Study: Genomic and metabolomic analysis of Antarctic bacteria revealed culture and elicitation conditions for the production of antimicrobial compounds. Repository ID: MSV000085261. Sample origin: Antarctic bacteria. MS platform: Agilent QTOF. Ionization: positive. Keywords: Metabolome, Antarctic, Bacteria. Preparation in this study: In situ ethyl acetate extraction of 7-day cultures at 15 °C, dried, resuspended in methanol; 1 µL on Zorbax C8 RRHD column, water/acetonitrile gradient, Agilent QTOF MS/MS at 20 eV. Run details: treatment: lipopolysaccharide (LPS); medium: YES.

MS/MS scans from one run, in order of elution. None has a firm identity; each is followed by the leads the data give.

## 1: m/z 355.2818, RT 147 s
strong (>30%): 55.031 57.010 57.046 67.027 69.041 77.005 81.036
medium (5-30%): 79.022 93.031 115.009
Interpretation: Ion formula probably C21H39O4+. This scan alone may not settle the call. Some main peaks are unassigned, so the spectrum may be mixed.

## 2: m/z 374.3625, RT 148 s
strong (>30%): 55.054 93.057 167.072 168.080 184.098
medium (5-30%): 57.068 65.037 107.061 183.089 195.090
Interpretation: Ion formula probably C22H48NO3+. Another ion of the same compound would help confirm this.

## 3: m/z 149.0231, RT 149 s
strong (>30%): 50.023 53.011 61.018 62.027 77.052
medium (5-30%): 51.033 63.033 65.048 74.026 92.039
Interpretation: Ion formula probably C8H5O3+. Some main peaks are unassigned, so the spectrum may be mixed.

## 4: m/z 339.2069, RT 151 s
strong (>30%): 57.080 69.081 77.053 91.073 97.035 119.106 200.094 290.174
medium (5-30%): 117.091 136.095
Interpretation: Ion formula probably C21H27N2O2+. This scan alone may not settle the call. Some main peaks are unassigned, so the spectrum may be mixed.

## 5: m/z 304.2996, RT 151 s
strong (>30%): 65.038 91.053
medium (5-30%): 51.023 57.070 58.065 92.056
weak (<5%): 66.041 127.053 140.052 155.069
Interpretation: [M]+ of C21H38N; probably Benzododecinium, CCCCCCCCCCCC[N+](C)(C)Cc1ccccc1 or a near isomer.
Annotated peaks: 51.023 C4H3+ | 57.070 C4H9+ | 58.065 C3H8N+ | 65.038 C5H5+ | 91.053 C7H7+
Ranked candidates for C21H38N [M]+: Benzododecinium, CCCCCCCCCCCC[N+](C)(C)Cc1ccccc1 (0.89) | none of these (0.11)

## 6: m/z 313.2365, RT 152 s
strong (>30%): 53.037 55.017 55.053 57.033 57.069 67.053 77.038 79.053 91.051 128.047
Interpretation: Ion formula probably C18H33O4+.
Annotated peaks: 53.037 C4H5+ | 55.017 C3H3O+ | 55.053 C4H7+ | 57.033 C3H5O+ | 57.069 C4H9+ | 67.053 C5H7+ | 77.038 C6H5+ | 79.053 C6H7+

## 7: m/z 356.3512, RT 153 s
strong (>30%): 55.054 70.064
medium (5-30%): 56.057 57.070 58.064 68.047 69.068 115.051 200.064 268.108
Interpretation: Ion formula probably C22H46NO2+.
Annotated peaks: 55.054 C4H7+ | 57.070 C4H9+ | 58.064 C3H8N+ | 69.068 C5H9+ | 70.064 C4H8N+
Ranked candidates for C22H45NO2 [M+H]+: n-oleyldiethanolamine, CCCCCCCCC=CCCCCCCCCN(CCO)CCO (0.07) | none of these (0.93)

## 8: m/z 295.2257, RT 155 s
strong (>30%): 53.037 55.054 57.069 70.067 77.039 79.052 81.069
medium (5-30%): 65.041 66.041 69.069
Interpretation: Fragments with one fitting formula: 69.069 C5H9+, 57.069 C4H9+, 55.054 C4H7+. No formula scored well. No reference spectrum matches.
